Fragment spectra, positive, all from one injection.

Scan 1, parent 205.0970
[118.063, 4]
[119.894, 4]
[130.062, 3]
[132.078, 4]
[143.069, 3]
[144.081, 3]
[146.062, 11]
[147.063, 6]
[159.091, 4] = C10H11N2+ tryptophan immonium
[159.970, 3]
[169.096, 3]
[170.062, 7]
[171.058, 3]
[187.098, 4]
[187.836, 4]
[187.956, 2]
[188.071, 100] = C11H10NO2+
[188.102, 4]
[189.045, 2]
[189.073, 17]
[189.111, 4]
[190.079, 3]
[195.128, 2]
[205.097, 27] = C11H13N2O2+ (precursor)
[M+H]+ of C11H12N2O2, probably Tryptophan, NC(Cc1c[nH]c2ccccc12)C(=O)O. Likely class: Indoles and derivatives. A better scan would help confirm this. (p = 0.87). tR 96 s.
Structure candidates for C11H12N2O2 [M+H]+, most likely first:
Tryptophan, NC(Cc1c[nH]c2ccccc12)C(=O)O (87%)
something else (13%)

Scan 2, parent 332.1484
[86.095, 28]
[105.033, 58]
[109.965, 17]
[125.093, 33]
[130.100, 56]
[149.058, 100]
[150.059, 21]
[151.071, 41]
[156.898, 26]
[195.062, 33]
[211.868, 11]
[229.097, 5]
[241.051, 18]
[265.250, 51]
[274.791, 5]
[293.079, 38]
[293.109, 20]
The ion is C18H22NO5+. A better scan would help confirm this. Some main peaks are unassigned, so the spectrum may be mixed. tR 100 s.

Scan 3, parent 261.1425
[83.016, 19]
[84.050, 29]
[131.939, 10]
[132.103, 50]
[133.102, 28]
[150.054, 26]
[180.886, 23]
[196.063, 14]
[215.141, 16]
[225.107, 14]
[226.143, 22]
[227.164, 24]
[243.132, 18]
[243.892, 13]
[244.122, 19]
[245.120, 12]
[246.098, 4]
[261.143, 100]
The ion is C11H21N2O5+. A better scan would help confirm this. Some main peaks are unassigned, so the spectrum may be mixed. tR 102 s.

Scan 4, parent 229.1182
[84.045, 32] = C4H6NO+
[86.093, 9]
[105.035, 14]
[118.086, 58] = C5H12NO2+
[118.107, 19]
[129.096, 8]
[138.088, 10]
[140.978, 14]
[142.087, 13] = C7H12NO2+
[149.056, 12] = C4H9N2O4+
[159.983, 15]
[171.123, 11]
[183.113, 73] = C9H15N2O2+
[184.116, 19]
[206.017, 11]
[211.115, 13]
[212.094, 6]
[213.117, 9]
[214.929, 3]
[217.891, 11]
[229.118, 100] = C10H17N2O4+ (precursor)
[M+H]+ of C10H16N2O4; a weak lead is Pyroglutamylvaline, CC(C)C(NC(=O)C1CCC(=O)N1)C(=O)O or something close to it. Likely class: Carboxylic acids and derivatives. (p = 0.56). tR 106 s.
Structure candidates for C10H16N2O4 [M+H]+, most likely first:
Pyroglutamylvaline, CC(C)C(NC(=O)C1CCC(=O)N1)C(=O)O (56%)
something else (44%)

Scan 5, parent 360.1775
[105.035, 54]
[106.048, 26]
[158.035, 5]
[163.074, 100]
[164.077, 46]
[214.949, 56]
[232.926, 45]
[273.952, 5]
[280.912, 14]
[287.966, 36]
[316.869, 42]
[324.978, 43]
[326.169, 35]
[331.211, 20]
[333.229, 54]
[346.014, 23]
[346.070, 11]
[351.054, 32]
Tentative composition C20H26NO5+. A better scan would help confirm this. Some main peaks are unassigned, so the spectrum may be mixed. tR 110 s.

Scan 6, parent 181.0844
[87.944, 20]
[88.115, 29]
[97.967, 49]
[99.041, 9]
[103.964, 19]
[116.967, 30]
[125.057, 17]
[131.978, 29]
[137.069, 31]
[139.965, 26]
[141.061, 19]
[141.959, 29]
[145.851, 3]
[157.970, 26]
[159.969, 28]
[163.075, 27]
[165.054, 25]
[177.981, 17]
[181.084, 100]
Likely inorganic or metal-containing ion. A better scan would help confirm this. (p = 0.78). tR 114 s.

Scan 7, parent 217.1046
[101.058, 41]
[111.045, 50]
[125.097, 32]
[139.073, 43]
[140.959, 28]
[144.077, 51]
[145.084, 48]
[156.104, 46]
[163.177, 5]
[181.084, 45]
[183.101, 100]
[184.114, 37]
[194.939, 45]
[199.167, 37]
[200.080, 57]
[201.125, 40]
Tentative composition C6H13N6O3+. tR 116 s.

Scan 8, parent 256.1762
[83.045, 12]
[89.060, 21] = C4H9O2+ from *CCOCCO
[90.061, 10]
[91.066, 12]
[125.066, 15]
[131.070, 10] = C6H11O3+
[133.089, 12]
[134.087, 18]
[142.099, 12]
[168.027, 12]
[177.104, 10]
[178.119, 14]
[195.126, 6]
[210.086, 6]
[213.021, 10]
[221.134, 12]
[238.186, 7]
[239.149, 100] = C10H23O6+
[240.150, 10]
[241.144, 28]
[241.801, 2]
[251.117, 4]
[M+NH4]+ of C10H22O6, probably pentaethylene glycol, OCCOCCOCCOCCOCCO. A better scan would help confirm this. (p = 0.82). tR 120 s.
Structure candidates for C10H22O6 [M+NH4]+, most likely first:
pentaethylene glycol, OCCOCCOCCOCCOCCO (82%)
something else (18%)

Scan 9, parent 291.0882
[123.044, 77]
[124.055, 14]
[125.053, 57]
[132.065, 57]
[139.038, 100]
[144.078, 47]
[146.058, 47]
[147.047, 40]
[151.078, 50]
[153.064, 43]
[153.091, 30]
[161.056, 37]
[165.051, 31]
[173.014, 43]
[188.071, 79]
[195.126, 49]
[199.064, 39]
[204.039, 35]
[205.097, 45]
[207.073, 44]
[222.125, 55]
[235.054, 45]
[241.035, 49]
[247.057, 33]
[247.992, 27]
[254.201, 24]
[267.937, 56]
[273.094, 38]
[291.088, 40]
Tentative composition C15H15O6+. A better scan would help confirm this. Some main peaks are unassigned, so the spectrum may be mixed. tR 122 s.

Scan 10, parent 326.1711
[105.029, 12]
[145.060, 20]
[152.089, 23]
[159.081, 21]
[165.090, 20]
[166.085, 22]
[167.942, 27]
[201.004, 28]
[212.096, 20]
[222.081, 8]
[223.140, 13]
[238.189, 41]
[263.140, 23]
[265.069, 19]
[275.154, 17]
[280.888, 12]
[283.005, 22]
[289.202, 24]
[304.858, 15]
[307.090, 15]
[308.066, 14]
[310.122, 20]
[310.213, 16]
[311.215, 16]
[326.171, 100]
Tentative composition C15H24N3O5+. A better scan would help confirm this. tR 122 s.

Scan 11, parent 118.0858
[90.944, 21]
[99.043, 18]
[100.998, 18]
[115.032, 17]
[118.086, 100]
Tentative composition C5H12NO2+. tR 123 s.

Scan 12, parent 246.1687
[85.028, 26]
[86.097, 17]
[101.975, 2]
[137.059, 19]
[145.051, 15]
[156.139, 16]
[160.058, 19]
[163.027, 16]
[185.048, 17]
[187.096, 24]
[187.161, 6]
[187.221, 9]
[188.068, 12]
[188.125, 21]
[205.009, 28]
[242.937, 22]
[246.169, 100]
Tentative composition C12H24NO4+. A better scan would help confirm this. tR 124 s.

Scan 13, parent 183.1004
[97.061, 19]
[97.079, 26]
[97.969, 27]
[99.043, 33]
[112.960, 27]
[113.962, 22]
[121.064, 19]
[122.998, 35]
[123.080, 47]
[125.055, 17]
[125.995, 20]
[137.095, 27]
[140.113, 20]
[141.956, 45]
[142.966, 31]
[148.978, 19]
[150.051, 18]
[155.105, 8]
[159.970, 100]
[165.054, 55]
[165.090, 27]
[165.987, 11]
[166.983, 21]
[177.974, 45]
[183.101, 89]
The ion is C10H15O3+. A better scan would help confirm this. Some main peaks are unassigned, so the spectrum may be mixed. tR 125 s.

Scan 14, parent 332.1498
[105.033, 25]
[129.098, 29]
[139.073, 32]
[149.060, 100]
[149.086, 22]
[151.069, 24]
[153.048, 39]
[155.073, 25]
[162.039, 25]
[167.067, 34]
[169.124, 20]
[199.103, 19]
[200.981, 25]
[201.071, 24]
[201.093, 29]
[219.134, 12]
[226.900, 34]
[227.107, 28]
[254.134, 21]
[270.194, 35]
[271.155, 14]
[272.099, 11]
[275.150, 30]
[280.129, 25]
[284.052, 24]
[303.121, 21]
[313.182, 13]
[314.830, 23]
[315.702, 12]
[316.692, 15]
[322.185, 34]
Tentative composition C18H22NO5+. Some main peaks are unassigned, so the spectrum may be mixed. tR 126 s.

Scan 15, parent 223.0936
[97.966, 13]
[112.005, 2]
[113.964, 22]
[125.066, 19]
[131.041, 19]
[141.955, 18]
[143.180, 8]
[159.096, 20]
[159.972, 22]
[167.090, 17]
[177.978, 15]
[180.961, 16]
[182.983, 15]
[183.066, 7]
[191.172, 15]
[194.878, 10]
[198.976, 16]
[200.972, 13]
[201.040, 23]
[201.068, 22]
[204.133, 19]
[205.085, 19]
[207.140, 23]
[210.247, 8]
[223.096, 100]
Tentative composition C10H16NaO4+. This ion alone may not settle the call. Some main peaks are unassigned, so the spectrum may be mixed. tR 127 s.

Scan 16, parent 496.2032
[86.095, 14]
[114.104, 10]
[115.036, 15]
[116.040, 11]
[133.051, 16]
[135.132, 17]
[137.055, 12]
[153.055, 26] = C8H9O3+
[154.056, 15]
[155.095, 17]
[159.812, 18]
[165.049, 10]
[166.021, 22]
[184.778, 13]
[185.081, 100] = C9H13O4+
[185.154, 13] = C11H21O2+
[186.087, 12]
[197.087, 16]
[213.032, 10]
[223.095, 13] = C12H15O4+
[225.988, 10]
[227.091, 19] = C11H15O5+
[277.142, 11]
[282.109, 12]
[293.112, 14]
[299.115, 14]
[316.137, 13]
[317.125, 14]
[338.047, 12]
[347.128, 12]
[348.136, 22]
[366.134, 12]
[395.147, 14]
[439.103, 13]
[457.122, 12]
[459.168, 12]
[M+NH4]+ of C20H30O13; a weak lead is Kelampayoside A, COc1cc(OC2OC(COC3OCC(O)(CO)C3O)C(O)C(O)C2O)cc(OC)c1OC or something close to it. A better scan would help confirm this. (p = 0.53). tR 132 s.
Structure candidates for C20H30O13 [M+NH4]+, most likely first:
Kelampayoside A, COc1cc(OC2OC(COC3OCC(O)(CO)C3O)C(O)C(O)C2O)cc(OC)c1OC (11%)
COc1cc(OC2OC(COC3OCC(O)C(O)C3O)C(O)C(O)C2O)cc(OC)c1OC (5%)
COc1cc(OC2OC(COC3OC(CO)C(O)C3O)C(O)C(O)C2O)cc(OC)c1OC (3%)
something else (81%)

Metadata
Organism or sample type: Homo sapiens
MS platform: maXis
Study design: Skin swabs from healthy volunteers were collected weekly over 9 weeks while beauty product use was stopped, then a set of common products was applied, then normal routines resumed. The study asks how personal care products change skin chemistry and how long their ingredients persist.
This injection: clinical group: healthy; method: C18 positive ESI, maXis Q-TOF; treatment: personal products resumed; material: skin swab, Foot; time: week 9
Data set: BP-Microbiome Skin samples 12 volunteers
